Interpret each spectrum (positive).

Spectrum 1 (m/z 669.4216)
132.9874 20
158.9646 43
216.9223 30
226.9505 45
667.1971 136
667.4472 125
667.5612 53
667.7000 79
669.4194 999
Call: Ion formula probably C34H62NaO11+. This ion alone may not settle the call. RT 11.2 min.

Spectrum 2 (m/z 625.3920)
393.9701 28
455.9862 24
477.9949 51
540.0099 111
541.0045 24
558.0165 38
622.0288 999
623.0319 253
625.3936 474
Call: Ion formula probably C32H58NaO10+. This ion alone may not settle the call. Some main peaks are unassigned, so the spectrum may be mixed. RT 11.3 min.

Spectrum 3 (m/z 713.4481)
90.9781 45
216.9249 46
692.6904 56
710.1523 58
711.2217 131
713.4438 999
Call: Ion formula probably C36H66NaO12+. This ion alone may not settle the call. RT 11.3 min.

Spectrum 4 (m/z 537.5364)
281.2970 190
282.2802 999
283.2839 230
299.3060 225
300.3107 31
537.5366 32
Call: Tentatively N-[2-(hexadecanoylamino)ethyl]hexadecanamide, CCCCCCCCCCCCCCCC(=O)NCCNC(=O)CCCCCCCCCCCCCCC or a related isomer (C34H68N2O2, [M+H]+). Likely class: Fatty Acyls. RT 11.3 min.
Peaks: 281.2970 C18H37N2+; 282.2802 C18H36NO+; 299.3060 C18H39N2O+; 537.5366 precursor
Possible structures for C34H68N2O2 [M+H]+ (probability): N-[2-(hexadecanoylamino)ethyl]hexadecanamide, CCCCCCCCCCCCCCCC(=O)NCCNC(=O)CCCCCCCCCCCCCCC, p=0.68; other, p=0.32

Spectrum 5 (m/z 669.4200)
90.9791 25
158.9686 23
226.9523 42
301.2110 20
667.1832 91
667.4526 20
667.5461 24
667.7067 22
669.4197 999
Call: Ion formula probably C34H62NaO11+. This ion alone may not settle the call. RT 11.3 min.

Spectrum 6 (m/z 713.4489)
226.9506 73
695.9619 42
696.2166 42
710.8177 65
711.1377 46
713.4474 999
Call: Ion formula probably C36H66NaO12+. This ion alone may not settle the call. RT 11.6 min.

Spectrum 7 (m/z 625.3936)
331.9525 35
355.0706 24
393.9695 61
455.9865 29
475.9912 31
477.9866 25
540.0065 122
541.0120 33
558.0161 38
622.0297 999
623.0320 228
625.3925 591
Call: Composition C32H58NaO10+; not identified further. This ion alone may not settle the call. Some main peaks are unassigned, so the spectrum may be mixed. RT 11.6 min.

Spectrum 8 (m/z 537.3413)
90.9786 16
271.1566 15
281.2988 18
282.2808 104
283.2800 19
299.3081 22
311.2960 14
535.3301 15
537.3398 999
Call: Ion formula probably C28H50NaO8+. This ion alone may not settle the call. RT 11.8 min.

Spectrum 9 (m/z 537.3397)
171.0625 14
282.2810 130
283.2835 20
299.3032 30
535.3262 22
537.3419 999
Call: Ion formula probably C28H50NaO8+. This ion alone may not settle the call. RT 11.9 min.

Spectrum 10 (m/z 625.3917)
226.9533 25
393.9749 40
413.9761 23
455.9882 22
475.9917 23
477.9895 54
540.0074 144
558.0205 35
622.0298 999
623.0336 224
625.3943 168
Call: Composition C32H58NaO10+; not identified further. This ion alone may not settle the call. Some main peaks are unassigned, so the spectrum may be mixed. RT 12.1 min.

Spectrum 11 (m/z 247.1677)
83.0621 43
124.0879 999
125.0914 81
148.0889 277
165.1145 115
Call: Ion formula probably C12H19N6+. RT 12.2 min.
Peaks: 83.0621 C4H7N2+; 124.0879 C6H10N3+; 148.0889 C8H10N3+ (C4H9N3 lost); 165.1145 C8H13N4+ (C4H6N2 lost)

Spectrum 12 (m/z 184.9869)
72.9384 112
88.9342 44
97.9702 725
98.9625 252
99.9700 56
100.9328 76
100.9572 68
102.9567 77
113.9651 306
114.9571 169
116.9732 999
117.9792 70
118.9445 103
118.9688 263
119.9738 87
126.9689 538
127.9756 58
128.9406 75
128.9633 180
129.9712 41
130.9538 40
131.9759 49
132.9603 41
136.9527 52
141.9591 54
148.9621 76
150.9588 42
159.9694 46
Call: Likely inorganic or metal-containing ion. RT 12.3 min.

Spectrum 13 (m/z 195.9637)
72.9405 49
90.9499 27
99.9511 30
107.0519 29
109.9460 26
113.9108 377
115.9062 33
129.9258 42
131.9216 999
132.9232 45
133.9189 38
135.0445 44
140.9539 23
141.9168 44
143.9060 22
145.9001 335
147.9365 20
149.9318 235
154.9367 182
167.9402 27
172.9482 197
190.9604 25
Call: Likely inorganic or metal-containing ion. RT 12.3 min.

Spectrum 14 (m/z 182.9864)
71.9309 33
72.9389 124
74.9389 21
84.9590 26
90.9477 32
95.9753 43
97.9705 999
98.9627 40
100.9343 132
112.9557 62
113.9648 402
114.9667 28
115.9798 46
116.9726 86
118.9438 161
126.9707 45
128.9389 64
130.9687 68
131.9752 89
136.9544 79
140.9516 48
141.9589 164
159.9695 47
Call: Likely inorganic or metal-containing ion. RT 12.3 min.

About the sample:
Organism or sample type: Homo sapiens
MS platform: maXis
Preparation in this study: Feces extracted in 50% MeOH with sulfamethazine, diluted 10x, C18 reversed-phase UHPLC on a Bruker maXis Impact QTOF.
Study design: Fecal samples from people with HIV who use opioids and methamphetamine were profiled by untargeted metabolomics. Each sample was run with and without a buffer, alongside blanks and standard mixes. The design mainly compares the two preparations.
Method: C18 RP-UHPLC, Bruker maXis Impact
Material: feces
Treatment: with buffer
Extract: 50% methanol
Clinical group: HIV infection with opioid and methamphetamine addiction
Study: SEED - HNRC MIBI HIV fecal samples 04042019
